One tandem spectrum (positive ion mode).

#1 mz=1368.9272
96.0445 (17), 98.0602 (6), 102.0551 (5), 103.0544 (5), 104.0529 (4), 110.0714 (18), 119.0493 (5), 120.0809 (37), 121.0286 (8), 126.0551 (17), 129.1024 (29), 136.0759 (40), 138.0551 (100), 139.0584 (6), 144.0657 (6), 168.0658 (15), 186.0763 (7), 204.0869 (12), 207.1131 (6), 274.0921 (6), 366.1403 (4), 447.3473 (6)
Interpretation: By mass alone: 168.0658 C8H10NO3+, 144.0657 C6H10NO3+, 138.0551 C7H8NO2+, 136.0759 C8H10NO+, 129.1024 C6H13N2O+, 126.0551 C6H8NO2+, 120.0809 C8H10N+, 110.0714 C5H8N3+, 98.0602 C5H8NO+, 96.0445 C5H6NO+. RT = 3152 s

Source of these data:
Sample origin: Micrurus mipartitus multifasciatus
Mass spectrometer: Q Exactive
Preparation in this study: Venom analysed by top-down LC-MS/MS on a Q Exactive, either native or after disulfide reduction.
Treatment: native (no reduction)
Material: venom
Data set: Micrurus Top-down Venom Proteomics
